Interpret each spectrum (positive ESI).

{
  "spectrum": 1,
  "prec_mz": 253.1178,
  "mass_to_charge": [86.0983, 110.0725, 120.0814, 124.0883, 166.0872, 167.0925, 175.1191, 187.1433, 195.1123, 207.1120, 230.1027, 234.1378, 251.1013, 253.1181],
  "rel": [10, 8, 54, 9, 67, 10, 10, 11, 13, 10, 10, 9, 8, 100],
  "annotation": ["", "", "C8H10N+", "", "C9H12NO2+ loss of C3H5NO2", "", "", "", "C10H15N2O2+ loss of C2H2O2", "C11H15N2O2+ loss of CH2O2", "", "", "", "C12H17N2O4+ (precursor)"]
}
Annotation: Tentatively Ser-phe, NC(CO)C(=O)NC(Cc1ccccc1)C(=O)O or a related isomer (C12H16N2O4, [M+H]+). Likely class: Carboxylic acids and derivatives. Confidence 0.58. Observed at 100 s.
Ranked candidates for C12H16N2O4 [M+H]+: Ser-phe, NC(CO)C(=O)NC(Cc1ccccc1)C(=O)O 32%; other 68%

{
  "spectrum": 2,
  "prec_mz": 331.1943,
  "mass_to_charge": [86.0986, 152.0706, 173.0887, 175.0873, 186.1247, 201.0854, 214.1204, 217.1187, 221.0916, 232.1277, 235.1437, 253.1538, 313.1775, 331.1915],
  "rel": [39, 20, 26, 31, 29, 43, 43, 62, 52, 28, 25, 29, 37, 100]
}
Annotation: No formula scored well. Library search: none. Observed at 109 s.

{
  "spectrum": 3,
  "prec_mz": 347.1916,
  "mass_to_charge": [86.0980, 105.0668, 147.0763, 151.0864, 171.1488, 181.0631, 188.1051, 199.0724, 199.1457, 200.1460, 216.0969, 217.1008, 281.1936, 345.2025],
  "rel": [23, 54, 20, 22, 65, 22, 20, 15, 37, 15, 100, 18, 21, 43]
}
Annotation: Small ions: 147.0763 C5H11N2O3+. Formula candidates: C14H27N4O6+ 0.42. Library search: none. Observed at 98 s.

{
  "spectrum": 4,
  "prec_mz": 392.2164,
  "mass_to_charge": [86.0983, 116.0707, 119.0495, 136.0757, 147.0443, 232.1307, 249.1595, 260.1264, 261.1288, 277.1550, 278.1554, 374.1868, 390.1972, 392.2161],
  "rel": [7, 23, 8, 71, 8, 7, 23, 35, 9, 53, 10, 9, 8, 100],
  "annotation": ["", "C5H10NO2+", "C8H7O+", "C8H10NO+", "C9H7O2+", "", "C14H21N2O2+", "", "", "C15H21N2O3+", "", "", "", "C20H30N3O5+ (precursor)"]
}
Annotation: Tentatively Leu-Tyr-Pro, CC(C)CC(N)C(=O)NC(Cc1ccc(O)cc1)C(=O)N1CCCC1C(=O)O or a related isomer (C20H29N3O5, [M+H]+). Likely class: Carboxylic acids and derivatives. Confidence 0.51. Observed at 120 s.
Ranked candidates for C20H29N3O5 [M+H]+: Leu-Tyr-Pro, CC(C)CC(N)C(=O)NC(Cc1ccc(O)cc1)C(=O)N1CCCC1C(=O)O 8%; Ile-Tyr-Pro, CCC(C)C(N)C(=O)NC(Cc1ccc(O)cc1)C(=O)N1CCCC1C(=O)O 5%; Tyr-Ile-Pro, CCC(C)C(NC(=O)C(N)Cc1ccc(O)cc1)C(=O)N1CCCC1C(=O)O 4%; Tyr-Leu-Pro, CC(C)CC(NC(=O)C(N)Cc1ccc(O)cc1)C(=O)N1CCCC1C(=O)O 4%; NCCCCCC(=O)NC(Cc1ccc(O)cc1)C(=O)N1CCCC1C(=O)O (in silico) 3%; other 76%

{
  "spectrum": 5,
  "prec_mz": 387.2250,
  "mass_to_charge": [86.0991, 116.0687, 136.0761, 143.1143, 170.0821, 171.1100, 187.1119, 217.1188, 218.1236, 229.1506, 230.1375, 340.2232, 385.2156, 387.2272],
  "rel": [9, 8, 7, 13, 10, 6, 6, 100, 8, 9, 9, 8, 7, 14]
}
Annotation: Small ions: 170.0821 C8H12NO3+, 136.0761 C8H10NO+. No formula scored well. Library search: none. Observed at 118 s.

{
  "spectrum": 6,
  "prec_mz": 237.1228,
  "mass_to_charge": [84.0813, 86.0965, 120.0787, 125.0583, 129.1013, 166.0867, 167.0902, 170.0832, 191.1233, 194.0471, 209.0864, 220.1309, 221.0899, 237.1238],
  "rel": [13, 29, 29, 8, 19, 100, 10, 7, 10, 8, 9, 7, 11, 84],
  "annotation": ["C5H10N+", "C5H12N+", "", "", "", "C9H12NO2+ loss of C3H5NO", "", "", "", "", "", "", "", "C12H17N2O3+ (precursor)"]
}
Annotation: Tentatively Ala-phe, CC(N)C(=O)NC(Cc1ccccc1)C(=O)O or a related isomer (C12H16N2O3, [M+H]+). Likely class: Carboxylic acids and derivatives. Confidence 0.58. Observed at 107 s.
Ranked candidates for C12H16N2O3 [M+H]+: Ala-phe, CC(N)C(=O)NC(Cc1ccccc1)C(=O)O 22%; beta-Ala-Phe, NCCC(=O)NC(Cc1ccccc1)C(=O)O 9%; other 69%

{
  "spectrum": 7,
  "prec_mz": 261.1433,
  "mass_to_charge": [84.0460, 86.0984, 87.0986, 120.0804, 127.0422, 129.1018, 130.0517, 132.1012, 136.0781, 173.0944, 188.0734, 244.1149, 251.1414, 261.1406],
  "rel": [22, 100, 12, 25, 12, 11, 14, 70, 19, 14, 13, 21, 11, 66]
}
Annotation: Mass differences fit C5H7NO3 to 132.1012, C5H8O4 to 129.1018. Small ions: 120.0804 C8H10N+. No formula scored well. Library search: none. Observed at 111 s.

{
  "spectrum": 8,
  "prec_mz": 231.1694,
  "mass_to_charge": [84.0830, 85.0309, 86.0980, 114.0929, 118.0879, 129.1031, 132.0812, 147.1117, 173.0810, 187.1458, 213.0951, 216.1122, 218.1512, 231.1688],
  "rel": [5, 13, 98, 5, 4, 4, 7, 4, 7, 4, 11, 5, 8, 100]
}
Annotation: The ion is C11H23N2O3+. This scan alone may not settle the call. Observed at 100 s.

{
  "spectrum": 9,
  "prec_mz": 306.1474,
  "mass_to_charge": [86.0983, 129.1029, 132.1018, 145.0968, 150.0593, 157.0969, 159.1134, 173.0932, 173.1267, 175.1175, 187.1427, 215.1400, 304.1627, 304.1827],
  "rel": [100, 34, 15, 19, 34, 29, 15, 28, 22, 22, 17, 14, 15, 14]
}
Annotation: Small ions: 145.0968 C6H13N2O2+, 129.1029 C6H13N2O+. No formula scored well. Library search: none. Observed at 108 s.

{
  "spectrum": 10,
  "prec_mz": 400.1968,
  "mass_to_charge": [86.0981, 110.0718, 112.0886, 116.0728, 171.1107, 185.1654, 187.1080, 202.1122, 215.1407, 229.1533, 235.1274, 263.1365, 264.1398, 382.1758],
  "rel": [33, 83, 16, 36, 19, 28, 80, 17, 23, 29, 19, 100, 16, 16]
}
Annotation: No formula scored well. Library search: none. Observed at 121 s.

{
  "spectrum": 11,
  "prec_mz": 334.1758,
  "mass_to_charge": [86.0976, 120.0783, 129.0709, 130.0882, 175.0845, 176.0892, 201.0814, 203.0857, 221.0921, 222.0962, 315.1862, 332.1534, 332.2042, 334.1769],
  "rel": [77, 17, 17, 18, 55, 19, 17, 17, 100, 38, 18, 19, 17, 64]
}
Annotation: Ion formula probably C17H24N3O4+. Observed at 114 s.

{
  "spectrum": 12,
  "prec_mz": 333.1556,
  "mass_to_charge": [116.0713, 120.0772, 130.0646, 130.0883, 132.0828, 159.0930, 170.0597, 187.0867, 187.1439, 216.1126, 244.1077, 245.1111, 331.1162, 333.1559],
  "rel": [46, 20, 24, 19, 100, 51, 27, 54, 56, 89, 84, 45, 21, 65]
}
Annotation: Ion formula probably C16H21N4O4+. This spectrum alone may not be enough to confirm it. Observed at 122 s.

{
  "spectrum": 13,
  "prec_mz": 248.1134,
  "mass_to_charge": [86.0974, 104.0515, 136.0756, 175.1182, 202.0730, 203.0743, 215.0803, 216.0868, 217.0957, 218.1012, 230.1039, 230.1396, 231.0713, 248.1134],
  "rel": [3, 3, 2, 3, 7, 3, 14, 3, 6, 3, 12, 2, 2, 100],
  "annotation": ["", "", "C8H10NO+", "", "C9H8N5O+ loss of C2H6O", "", "C10H9N5O+•", "C10H10N5O+ loss of CH4O", "C10H11N5O+•", "", "C11H12N5O+ loss of H2O", "", "", "C11H14N5O2+ (precursor)"]
}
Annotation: Ion formula probably C11H14N5O2+. Confidence 0.58. Observed at 107 s.

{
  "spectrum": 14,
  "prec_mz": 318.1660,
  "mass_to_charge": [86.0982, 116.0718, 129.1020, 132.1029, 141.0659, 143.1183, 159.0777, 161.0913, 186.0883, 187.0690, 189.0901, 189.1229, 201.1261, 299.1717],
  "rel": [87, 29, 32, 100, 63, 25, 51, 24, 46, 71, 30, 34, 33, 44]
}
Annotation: Likely formula C13H23N3O6 ([M+H]+, ion C13H24N3O6+). Observed at 105 s.

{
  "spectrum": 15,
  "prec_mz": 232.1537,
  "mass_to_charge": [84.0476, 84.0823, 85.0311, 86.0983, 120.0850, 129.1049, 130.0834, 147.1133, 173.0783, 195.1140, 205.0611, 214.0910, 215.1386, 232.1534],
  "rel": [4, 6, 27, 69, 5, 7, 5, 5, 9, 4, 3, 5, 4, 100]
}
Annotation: Ion formula probably C11H22NO4+. Observed at 98 s.

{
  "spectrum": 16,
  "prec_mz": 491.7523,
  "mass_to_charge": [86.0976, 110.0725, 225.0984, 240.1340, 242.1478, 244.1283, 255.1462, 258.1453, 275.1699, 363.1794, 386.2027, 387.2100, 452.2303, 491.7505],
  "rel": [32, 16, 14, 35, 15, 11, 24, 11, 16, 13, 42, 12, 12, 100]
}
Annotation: No formula scored well. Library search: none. Observed at 119 s.

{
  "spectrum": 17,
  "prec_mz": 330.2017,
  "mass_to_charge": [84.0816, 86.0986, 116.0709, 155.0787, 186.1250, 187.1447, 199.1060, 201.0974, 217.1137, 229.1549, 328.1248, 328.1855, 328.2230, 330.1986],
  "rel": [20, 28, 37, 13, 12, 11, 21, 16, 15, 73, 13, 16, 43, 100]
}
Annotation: Small ions: 116.0709 C5H10NO2+, 84.0816 C5H10N+. No formula scored well. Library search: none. Observed at 118 s.

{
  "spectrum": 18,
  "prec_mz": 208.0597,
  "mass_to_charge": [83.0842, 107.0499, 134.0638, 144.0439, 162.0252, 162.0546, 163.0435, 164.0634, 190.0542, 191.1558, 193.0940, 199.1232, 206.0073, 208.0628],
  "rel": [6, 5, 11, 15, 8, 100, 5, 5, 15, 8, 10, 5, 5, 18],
  "annotation": ["", "C7H7O+", "", "C9H6NO+ loss of CH2O2 + H2O", "", "C9H8NO2+ loss of CH2O2", "", "", "", "", "", "", "", "C10H10NO4+ (precursor)"]
}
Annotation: Likely formula C10H9NO4 ([M+H]+, ion C10H10NO4+). Confidence 0.81. Observed at 122 s.

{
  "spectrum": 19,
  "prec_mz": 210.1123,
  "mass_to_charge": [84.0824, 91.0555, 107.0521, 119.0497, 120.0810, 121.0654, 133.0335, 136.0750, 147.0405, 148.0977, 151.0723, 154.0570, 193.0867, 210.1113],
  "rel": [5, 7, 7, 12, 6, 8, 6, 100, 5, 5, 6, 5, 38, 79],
  "annotation": ["", "", "", "C8H7O+ loss of C3H9NO2", "C8H10N+ phenylalanine immonium", "C8H9O+ loss of C3H7NO2", "", "C8H10NO+ tyrosine immonium", "", "", "", "", "C11H13O3+ loss of NH3", "C11H16NO3+ (precursor)"]
}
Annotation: [M+H]+ of C11H15NO3, probably Tyrosine ethyl ester, CCOC(=O)C(N)Cc1ccc(O)cc1. Likely class: Carboxylic acids and derivatives. This scan alone may not settle the call. Confidence 0.73. Observed at 116 s.
Ranked candidates for C11H15NO3 [M+H]+: Tyrosine ethyl ester, CCOC(=O)C(N)Cc1ccc(O)cc1 73%; other 27%

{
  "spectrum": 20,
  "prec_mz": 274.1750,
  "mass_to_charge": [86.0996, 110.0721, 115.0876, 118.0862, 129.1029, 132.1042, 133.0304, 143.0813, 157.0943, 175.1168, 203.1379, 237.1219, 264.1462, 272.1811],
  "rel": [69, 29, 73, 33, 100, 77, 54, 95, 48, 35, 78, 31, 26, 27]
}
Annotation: Small ions: 143.0813 C6H11N2O2+, 129.1029 C6H13N2O+, 118.0862 C5H12NO2+. Formula candidates: C12H24N3O4+ 0.08. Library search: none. Observed at 107 s.

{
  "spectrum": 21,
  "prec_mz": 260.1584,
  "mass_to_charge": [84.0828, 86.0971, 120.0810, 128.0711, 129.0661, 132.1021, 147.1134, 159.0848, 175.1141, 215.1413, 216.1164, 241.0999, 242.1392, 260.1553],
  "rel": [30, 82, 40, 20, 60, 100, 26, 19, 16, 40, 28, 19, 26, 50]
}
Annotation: Ion formula probably C11H22N3O4+. This scan alone may not settle the call. Observed at 100 s.

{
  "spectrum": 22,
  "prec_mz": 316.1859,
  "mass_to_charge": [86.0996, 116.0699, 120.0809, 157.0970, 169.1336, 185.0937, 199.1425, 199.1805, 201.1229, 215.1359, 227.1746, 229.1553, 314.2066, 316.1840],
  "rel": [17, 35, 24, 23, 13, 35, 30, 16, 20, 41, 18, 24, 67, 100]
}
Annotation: Small ions: 120.0809 C8H10N+, 116.0699 C5H10NO2+. No formula scored well. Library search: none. Observed at 115 s.

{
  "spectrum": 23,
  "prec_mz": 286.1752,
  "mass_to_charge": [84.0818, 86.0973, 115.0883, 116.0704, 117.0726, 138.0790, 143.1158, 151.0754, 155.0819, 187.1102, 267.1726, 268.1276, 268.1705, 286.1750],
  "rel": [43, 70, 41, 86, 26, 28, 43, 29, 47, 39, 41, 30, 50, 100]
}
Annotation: The ion is C13H24N3O4+. This scan alone may not settle the call. Observed at 120 s.

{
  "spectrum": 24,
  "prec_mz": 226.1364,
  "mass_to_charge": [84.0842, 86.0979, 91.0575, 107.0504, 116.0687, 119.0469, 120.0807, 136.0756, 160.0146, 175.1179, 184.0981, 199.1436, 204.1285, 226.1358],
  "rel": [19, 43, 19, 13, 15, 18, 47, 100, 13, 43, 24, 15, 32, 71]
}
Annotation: Small ions: 120.0807 C8H10N+. No formula scored well. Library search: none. Observed at 97 s.

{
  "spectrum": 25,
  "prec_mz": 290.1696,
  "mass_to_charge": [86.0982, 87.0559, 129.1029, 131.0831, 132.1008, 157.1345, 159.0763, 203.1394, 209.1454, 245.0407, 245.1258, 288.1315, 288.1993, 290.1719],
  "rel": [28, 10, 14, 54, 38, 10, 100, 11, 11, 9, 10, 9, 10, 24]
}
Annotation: The ion is C12H24N3O5+. This scan alone may not settle the call. Observed at 100 s.

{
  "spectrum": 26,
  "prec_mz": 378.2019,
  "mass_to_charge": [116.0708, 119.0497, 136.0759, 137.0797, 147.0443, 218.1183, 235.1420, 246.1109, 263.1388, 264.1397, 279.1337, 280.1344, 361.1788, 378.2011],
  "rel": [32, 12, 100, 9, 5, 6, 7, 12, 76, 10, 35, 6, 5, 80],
  "annotation": ["C5H10NO2+", "C8H7O+", "C8H10NO+", "", "C9H7O2+", "C13H16NO2+", "", "", "C14H19N2O3+", "", "C14H19N2O4+ loss of C5H9NO", "", "", "C19H28N3O5+ (precursor)"]
}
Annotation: Tentatively Val-Tyr-Pro, CC(C)C(N)C(=O)NC(Cc1ccc(O)cc1)C(=O)N1CCCC1C(=O)O or a related isomer (C19H27N3O5, [M+H]+). Likely class: Carboxylic acids and derivatives. Confidence 0.52. Observed at 115 s.
Ranked candidates for C19H27N3O5 [M+H]+: Val-Tyr-Pro, CC(C)C(N)C(=O)NC(Cc1ccc(O)cc1)C(=O)N1CCCC1C(=O)O 13%; NCCCCC(=O)NC(Cc1ccc(O)cc1)C(=O)N1CCCC1C(=O)O (in silico) 11%; Tyr-Val-Pro, CC(C)C(NC(=O)C(N)Cc1ccc(O)cc1)C(=O)N1CCCC1C(=O)O 7%; other 69%

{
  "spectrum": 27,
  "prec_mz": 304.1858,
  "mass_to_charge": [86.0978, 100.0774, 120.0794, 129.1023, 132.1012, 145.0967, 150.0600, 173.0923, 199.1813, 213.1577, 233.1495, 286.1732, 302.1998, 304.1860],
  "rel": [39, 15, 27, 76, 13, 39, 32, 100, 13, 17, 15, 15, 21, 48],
  "annotation": ["", "", "", "C6H13N2O+", "C6H14NO2+", "C6H13N2O2+", "", "C7H13N2O3+", "C11H23N2O+", "", "C10H21N2O4+ loss of C3H5NO", "", "", "C13H26N3O5+ (precursor)"]
}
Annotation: Likely formula C13H25N3O5 ([M+H]+, ion C13H26N3O5+). Confidence 0.82. Observed at 109 s.

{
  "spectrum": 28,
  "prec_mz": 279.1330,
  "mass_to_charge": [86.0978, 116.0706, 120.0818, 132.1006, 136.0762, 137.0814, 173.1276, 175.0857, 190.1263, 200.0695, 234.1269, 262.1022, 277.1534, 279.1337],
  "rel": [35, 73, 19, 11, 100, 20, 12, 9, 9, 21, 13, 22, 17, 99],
  "annotation": ["", "C5H10NO2+", "C8H10N+", "", "C8H10NO+", "", "", "C10H11N2O+", "", "", "", "", "", "C14H19N2O4+ (precursor)"]
}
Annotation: Tentatively tyrosyl-proline, NC(Cc1ccc(O)cc1)C(=O)N1CCCC1C(=O)O or a related isomer (C14H18N2O4, [M+H]+). Likely class: Carboxylic acids and derivatives. Confidence 0.64. Observed at 100 s.
Ranked candidates for C14H18N2O4 [M+H]+: tyrosyl-proline, NC(Cc1ccc(O)cc1)C(=O)N1CCCC1C(=O)O 32%; C=CCC(NC(=O)C(N)Cc1ccc(O)cc1)C(=O)O 3%; other 65%

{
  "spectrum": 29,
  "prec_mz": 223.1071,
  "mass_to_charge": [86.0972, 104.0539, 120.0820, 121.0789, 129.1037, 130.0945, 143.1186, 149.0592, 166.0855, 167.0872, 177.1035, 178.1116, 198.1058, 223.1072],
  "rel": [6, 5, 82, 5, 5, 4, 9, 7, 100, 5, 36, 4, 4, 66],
  "annotation": ["C5H12N+", "", "", "", "", "", "", "C9H9O2+ loss of C2H6N2O", "C9H12NO2+ loss of C2H3NO", "", "C10H13N2O+ loss of CH2O2", "", "", "C11H15N2O3+ (precursor)"]
}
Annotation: Likely Glycyl-phenylalanine, NCC(=O)NC(Cc1ccccc1)C(=O)O or a close isomer (C11H14N2O3, [M+H]+). Likely class: Carboxylic acids and derivatives. This scan alone may not settle the call. Confidence 0.84. Observed at 102 s.
Ranked candidates for C11H14N2O3 [M+H]+: Glycyl-phenylalanine, NCC(=O)NC(Cc1ccccc1)C(=O)O 84%; other 16%

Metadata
Organism: Mus musculus
Acquired on: maXis
Sample metadata: health: NASH driven HCC, TGFbrko; time: 5 months; antibiotics: none; strain: FVB; material: feces; extract: ethanol-water (9:1); method: reverse phase C18, ESI positive, maXis Impact HD; treatment: high-fat diet
Study: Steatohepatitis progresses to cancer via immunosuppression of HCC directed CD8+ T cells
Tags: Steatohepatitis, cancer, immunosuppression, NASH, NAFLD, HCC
